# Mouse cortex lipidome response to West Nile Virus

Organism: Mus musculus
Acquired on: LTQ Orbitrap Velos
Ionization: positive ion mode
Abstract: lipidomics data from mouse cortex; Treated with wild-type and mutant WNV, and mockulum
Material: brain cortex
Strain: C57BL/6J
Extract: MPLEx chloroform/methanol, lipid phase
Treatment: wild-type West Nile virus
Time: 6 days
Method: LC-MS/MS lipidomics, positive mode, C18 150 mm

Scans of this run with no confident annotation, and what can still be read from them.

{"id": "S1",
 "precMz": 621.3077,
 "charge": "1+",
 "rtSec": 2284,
 "peaks": [[117.0097,10],[147.0200,1,"C5H8O3P+"],[147.1165,3,"C11H15+"],[159.0800,1,"C11H11O+"],[189.1626,1,"C14H21+"],[213.1629,1,"C16H21+"],[215.1425,3,"C15H19O+"],[223.0511,4,"C11H12O3P+"],[244.9968,2,"C5H11O7P2+"],[271.2048,5,"C19H27O+"],[279.1135,4,"C15H20O3P+"],[307.1089,1,"C16H20O4P+"],[321.0280,3,"C11H15O7P2+"],[334.2399,1],[335.1758,3,"C19H28O3P+"],[335.2445,1],[352.2505,1],[363.1707,3,"C20H28O4P+"],[377.0902,9,"C15H23O7P2+"],[397.0598,1,"C17H19O7P2+"],[433.1525,13,"C19H31O7P2+ (C14H20 lost)"],[453.1206,5,"C21H27O7P2+ (C12H24 lost)"],[479.1751,2,"C24H33O6P2+ (C9H18O lost)"],[509.1840,12,"C25H35O7P2+ (C8H16 lost)"],[535.2365,3,"C28H41O6P2+ (C5H10O lost)"],[565.2461,8,"C29H43O7P2+ (C4H8 lost)"],[591.2985,1,"C32H49O6P2+ (CH2O lost)"],[621.3089,100,"C33H51O7P2+ (precursor)"]]}
ID: [M+H]+ of C33H50O7P2; best candidate, uncertain: CC(C)(C)c1ccc(OP2OCC3(CO2)COP(=O)(Oc2ccc(C(C)(C)C)cc2C(C)(C)C)OC3)c(C(C)(C)C)c1.
Structure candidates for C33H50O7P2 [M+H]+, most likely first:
  CC(C)(C)c1ccc(OP2OCC3(CO2)COP(=O)(Oc2ccc(C(C)(C)C)cc2C(C)(C)C)OC3)c(C(C)(C)C)c1 (0.54)
  not listed (0.46)

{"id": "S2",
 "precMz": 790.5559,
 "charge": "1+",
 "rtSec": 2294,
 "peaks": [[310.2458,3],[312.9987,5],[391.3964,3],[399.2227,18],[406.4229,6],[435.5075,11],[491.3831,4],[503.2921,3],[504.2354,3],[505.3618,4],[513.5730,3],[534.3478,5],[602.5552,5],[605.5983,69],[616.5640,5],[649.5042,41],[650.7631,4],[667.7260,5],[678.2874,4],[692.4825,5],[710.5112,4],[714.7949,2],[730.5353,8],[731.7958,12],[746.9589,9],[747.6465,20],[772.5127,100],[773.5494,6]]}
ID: Best ion formula, uncertain: C42H81NO10P+.

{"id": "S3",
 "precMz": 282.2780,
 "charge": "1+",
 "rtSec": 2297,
 "peaks": [[95.0854,11,"C7H11+ (C11H25NO lost)"],[97.0647,4,"C6H9O+ (C12H27N lost)"],[97.1010,15,"C7H13+ (C11H23NO lost)"],[100.0755,7,"C5H10NO+ (C13H26 lost)"],[109.1010,9,"C8H13+ (C10H23NO lost)"],[111.0803,6,"C7H11O+ (C11H25N lost)"],[111.1167,11,"C8H15+ (C10H21NO lost)"],[114.0911,12,"C6H12NO+ (C12H24 lost)"],[121.1010,9,"C9H13+ (C9H23NO lost)"],[123.1165,6,"C9H15+ (C9H21NO lost)"],[125.0958,5,"C8H13O+ (C10H23N lost)"],[125.1322,3,"C9H17+ (C9H19NO lost)"],[128.1067,9,"C7H14NO+ (C11H22 lost)"],[135.1165,13,"C10H15+ (C8H21NO lost)"],[139.1114,5,"C9H15O+ (C9H21N lost)"],[142.1222,7,"C8H16NO+ (C10H20 lost)"],[149.1322,11,"C11H17+ (C7H19NO lost)"],[153.1271,4,"C10H17O+ (C8H19N lost)"],[156.1380,5,"C9H18NO+ (C9H18 lost)"],[163.1477,7],[170.1535,4,"C10H20NO+ (C8H16 lost)"],[177.1634,6],[184.1691,4,"C11H22NO+ (C7H14 lost)"],[191.1789,4],[198.1848,4,"C12H24NO+ (C6H12 lost)"],[247.2414,37,"C18H31+ (H2O + NH3 lost)"],[265.2520,33,"C18H33O+ (NH3 lost)"],[282.2786,100,"C18H36NO+ (precursor)"]]}
ID: A weak lead: FA 18:1 amide, C18H35NO, [M+H]+.

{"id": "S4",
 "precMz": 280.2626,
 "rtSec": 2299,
 "peaks": [[95.0855,17,"C7H11+ (C11H23NO lost)"],[97.1011,8,"C7H13+ (C11H21NO lost)"],[100.0756,5,"C5H10NO+ (C13H24 lost)"],[109.1011,18,"C8H13+ (C10H21NO lost)"],[114.0912,9,"C6H12NO+ (C12H22 lost)"],[121.1011,10,"C9H13+ (C9H21NO lost)"],[123.1167,13,"C9H15+ (C9H19NO lost)"],[128.1068,9,"C7H14NO+ (C11H20 lost)"],[133.1010,8,"C10H13+ (C8H21NO lost)"],[135.1166,9,"C10H15+ (C8H19NO lost)"],[137.1322,8,"C10H17+ (C8H17NO lost)"],[142.1223,6,"C8H16NO+ (C10H18 lost)"],[147.1166,8,"C11H15+ (C7H19NO lost)"],[149.1322,10,"C11H17+ (C7H17NO lost)"],[151.1479,9,"C11H19+ (C7H15NO lost)"],[156.1381,6,"C9H18NO+ (C9H16 lost)"],[161.1322,9],[163.1479,9,"C12H19+ (C6H15NO lost)"],[165.1634,10,"C12H21+ (C6H13NO lost)"],[170.1535,6,"C10H20NO+ (C8H14 lost)"],[175.1478,8],[179.1792,9,"C13H23+ (C5H11NO lost)"],[184.1693,5,"C11H22NO+ (C7H12 lost)"],[189.1634,6],[221.2261,5,"C16H29+ (C2H5NO lost)"],[245.2259,69,"C18H29+ (H2O + NH3 lost)"],[263.2366,87,"C18H31O+ (NH3 lost)"],[280.2629,100,"C18H34NO+ (precursor)"]]}
ID: Likely the lipid FA 18:2 amide (C18H33NO, [M+H]+).

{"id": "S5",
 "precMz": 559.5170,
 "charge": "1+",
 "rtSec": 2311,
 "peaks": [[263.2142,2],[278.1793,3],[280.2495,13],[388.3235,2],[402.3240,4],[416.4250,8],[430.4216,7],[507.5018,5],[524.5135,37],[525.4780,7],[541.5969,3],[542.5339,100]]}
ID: Likely inorganic or metal-containing ion.

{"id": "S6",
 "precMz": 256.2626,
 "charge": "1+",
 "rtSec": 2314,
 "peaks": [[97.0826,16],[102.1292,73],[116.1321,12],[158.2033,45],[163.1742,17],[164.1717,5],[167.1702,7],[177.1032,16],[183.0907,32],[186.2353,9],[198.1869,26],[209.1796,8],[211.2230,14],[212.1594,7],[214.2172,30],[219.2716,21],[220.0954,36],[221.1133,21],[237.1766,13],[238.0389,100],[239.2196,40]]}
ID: Best ion formula, uncertain: C16H34NO+. May be an in-source fragment.

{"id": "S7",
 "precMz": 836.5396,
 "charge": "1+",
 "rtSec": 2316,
 "peaks": [[184.0366,4,"C4H11NO5P+"],[309.0906,2],[354.2721,3],[486.2417,4],[509.2299,15,"C26H38O8P+"],[509.8877,3],[513.1835,3],[543.1534,3],[570.3747,4,"C27H57NO9P+"],[629.5553,3],[651.4965,100],[738.5978,12],[748.4905,5,"C42H71NO8P+ (C4H8O2 lost)"],[749.6448,6],[765.8676,3],[777.2966,11],[792.6700,4],[793.6743,9],[804.4679,4],[818.5178,4]]}
ID: Ion formula C46H79NO10P+; adduct and structure open. Class: Glycerophospholipids. A better scan would help confirm this.

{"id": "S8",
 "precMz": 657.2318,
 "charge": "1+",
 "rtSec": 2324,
 "peaks": [[186.0491,4],[187.1695,3],[204.0843,33],[233.2054,3],[244.1467,2],[274.0292,51],[292.1239,100,"C23H16+•"],[312.3502,3],[366.2154,12,"C19H30N2O5+•"],[368.3788,2],[372.3174,2],[388.0892,2],[400.3520,2],[431.5215,5],[448.3381,5],[451.4042,4],[454.0965,50],[507.3707,3],[513.5377,4],[530.3513,4],[568.4830,12],[593.7208,7],[594.8739,3],[597.6989,2],[600.4258,3],[611.5404,3],[638.4944,20],[639.5158,17]]}
ID: Best ion formula, uncertain: C25H41N2O18+.

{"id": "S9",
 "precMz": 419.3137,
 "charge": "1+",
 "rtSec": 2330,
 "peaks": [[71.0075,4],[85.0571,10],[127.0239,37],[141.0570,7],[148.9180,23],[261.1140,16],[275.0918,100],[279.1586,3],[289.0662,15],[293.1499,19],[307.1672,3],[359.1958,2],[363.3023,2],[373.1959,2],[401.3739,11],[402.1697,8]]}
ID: Ion formula C26H43O4+; adduct and structure open. A better scan would help confirm this. Some main peaks are unassigned, so the spectrum may be mixed.

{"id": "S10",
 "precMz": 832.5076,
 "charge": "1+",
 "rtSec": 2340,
 "peaks": [[337.1996,3],[647.5227,100,"C40H71O6+ (C6H4NO4P lost)"],[648.3750,3],[649.5583,2],[734.5569,10],[745.4458,12],[773.5004,7],[814.5333,9]]}
ID: C46H75NO10P+; most likely C46H74NO10P as [M+H]+. No structure assigned. A better scan would help confirm this.

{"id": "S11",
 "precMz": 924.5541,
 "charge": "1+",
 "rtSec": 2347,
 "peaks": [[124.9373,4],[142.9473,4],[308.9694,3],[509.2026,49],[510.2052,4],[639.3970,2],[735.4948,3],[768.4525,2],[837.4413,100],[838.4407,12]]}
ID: Best ion formula, uncertain: C49H83NO13P+. This ion alone may not settle the call.

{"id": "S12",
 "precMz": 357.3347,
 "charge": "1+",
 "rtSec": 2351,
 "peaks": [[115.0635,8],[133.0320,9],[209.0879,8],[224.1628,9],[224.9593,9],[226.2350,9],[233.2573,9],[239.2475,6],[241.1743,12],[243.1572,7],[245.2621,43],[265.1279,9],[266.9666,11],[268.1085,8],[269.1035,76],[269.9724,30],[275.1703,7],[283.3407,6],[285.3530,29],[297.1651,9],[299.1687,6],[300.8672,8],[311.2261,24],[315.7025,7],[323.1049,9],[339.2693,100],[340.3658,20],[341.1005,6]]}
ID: Best ion formula, uncertain: C22H45O3+. This ion alone may not settle the call. Some main peaks are unassigned, so the spectrum may be mixed.

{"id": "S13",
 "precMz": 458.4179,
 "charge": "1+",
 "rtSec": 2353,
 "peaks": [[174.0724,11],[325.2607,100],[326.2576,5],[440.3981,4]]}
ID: Ion formula C27H56NO4+; adduct and structure open. A better scan would help confirm this. Some main peaks are unassigned, so the spectrum may be mixed.

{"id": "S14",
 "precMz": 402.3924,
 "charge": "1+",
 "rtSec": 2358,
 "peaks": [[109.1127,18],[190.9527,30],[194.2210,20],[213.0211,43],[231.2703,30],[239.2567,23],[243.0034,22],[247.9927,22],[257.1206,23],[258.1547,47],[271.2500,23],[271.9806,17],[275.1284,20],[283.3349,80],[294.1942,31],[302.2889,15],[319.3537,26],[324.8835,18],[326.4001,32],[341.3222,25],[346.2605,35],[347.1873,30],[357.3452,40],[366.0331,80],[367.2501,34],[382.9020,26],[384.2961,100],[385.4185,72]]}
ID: Best ion formula, uncertain: C24H52NO3+.

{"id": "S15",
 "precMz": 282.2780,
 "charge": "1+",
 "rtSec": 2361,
 "peaks": [[95.0854,10,"C7H11+ (C11H25NO lost)"],[97.0647,5,"C6H9O+ (C12H27N lost)"],[97.1010,17,"C7H13+ (C11H23NO lost)"],[100.0755,7,"C5H10NO+ (C13H26 lost)"],[107.0853,4,"C8H11+ (C10H25NO lost)"],[109.1010,9,"C8H13+ (C10H23NO lost)"],[111.0802,6,"C7H11O+ (C11H25N lost)"],[111.1166,11,"C8H15+ (C10H21NO lost)"],[114.0911,12,"C6H12NO+ (C12H24 lost)"],[121.1009,8,"C9H13+ (C9H23NO lost)"],[123.1165,6,"C9H15+ (C9H21NO lost)"],[125.0958,6,"C8H13O+ (C10H23N lost)"],[125.1322,4,"C9H17+ (C9H19NO lost)"],[128.1066,10,"C7H14NO+ (C11H22 lost)"],[135.1165,13,"C10H15+ (C8H21NO lost)"],[139.1113,5,"C9H15O+ (C9H21N lost)"],[142.1222,7,"C8H16NO+ (C10H20 lost)"],[149.1321,12,"C11H17+ (C7H19NO lost)"],[153.1270,4,"C10H17O+ (C8H19N lost)"],[156.1380,5,"C9H18NO+ (C9H18 lost)"],[163.1477,8],[170.1535,5,"C10H20NO+ (C8H16 lost)"],[177.1633,6],[184.1691,4,"C11H22NO+ (C7H14 lost)"],[191.1789,4],[247.2413,37,"C18H31+ (H2O + NH3 lost)"],[265.2519,34,"C18H33O+ (NH3 lost)"],[282.2785,100,"C18H36NO+ (precursor)"]]}
ID: A weak lead: FA 18:1 amide, C18H35NO, [M+H]+.

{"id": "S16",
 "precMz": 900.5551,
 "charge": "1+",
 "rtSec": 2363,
 "peaks": [[122.9148,2],[142.9476,3],[184.0735,5,"C5H15NO4P+"],[205.1295,2],[253.8177,2],[286.9892,100],[304.9991,6],[374.1945,2],[403.2601,2],[469.9565,2],[483.1851,5],[485.2030,8],[509.2023,19],[519.4814,2],[645.2362,3],[786.7015,2],[813.4395,67],[814.4479,4]]}
ID: Likely the lipid PI 38:6 (C47H79O13P, [M+NH4]+). This ion alone may not settle the call.

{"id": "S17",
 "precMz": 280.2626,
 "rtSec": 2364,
 "peaks": [[95.0854,17,"C7H11+ (C11H23NO lost)"],[97.1010,9,"C7H13+ (C11H21NO lost)"],[109.1010,18,"C8H13+ (C10H21NO lost)"],[114.0911,10,"C6H12NO+ (C12H22 lost)"],[121.1010,8,"C9H13+ (C9H21NO lost)"],[123.1166,14,"C9H15+ (C9H19NO lost)"],[128.1067,10,"C7H14NO+ (C11H20 lost)"],[133.1010,8,"C10H13+ (C8H21NO lost)"],[135.1165,9,"C10H15+ (C8H19NO lost)"],[137.1321,8,"C10H17+ (C8H17NO lost)"],[142.1223,8,"C8H16NO+ (C10H18 lost)"],[147.1166,8,"C11H15+ (C7H19NO lost)"],[149.1322,11,"C11H17+ (C7H17NO lost)"],[151.1478,9,"C11H19+ (C7H15NO lost)"],[156.1380,6,"C9H18NO+ (C9H16 lost)"],[161.1321,9],[163.1478,9,"C12H19+ (C6H15NO lost)"],[165.1634,11,"C12H21+ (C6H13NO lost)"],[170.1534,6,"C10H20NO+ (C8H14 lost)"],[175.1477,9],[179.1791,9,"C13H23+ (C5H11NO lost)"],[184.1691,6,"C11H22NO+ (C7H12 lost)"],[189.1633,6],[198.1848,5,"C12H24NO+ (C6H10 lost)"],[221.2257,5,"C16H29+ (C2H5NO lost)"],[245.2258,68,"C18H29+ (H2O + NH3 lost)"],[263.2365,94,"C18H31O+ (NH3 lost)"],[280.2628,100,"C18H34NO+ (precursor)"]]}
ID: Likely the lipid FA 18:2 amide (C18H33NO, [M+H]+).

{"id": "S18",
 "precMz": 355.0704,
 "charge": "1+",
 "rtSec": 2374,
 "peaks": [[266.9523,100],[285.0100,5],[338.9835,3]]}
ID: Best ion formula, uncertain: C16H16N2NaO4S+. Some main peaks are unassigned, so the spectrum may be mixed.

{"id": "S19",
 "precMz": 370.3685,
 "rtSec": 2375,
 "peaks": [[106.0862,1],[195.0354,9],[328.0809,1],[339.3249,58,"C22H43O2+ (CH5N lost)"],[370.3669,100,"C23H48NO2+ (precursor)"]]}
ID: Best ion formula, uncertain: C23H48NO2+.
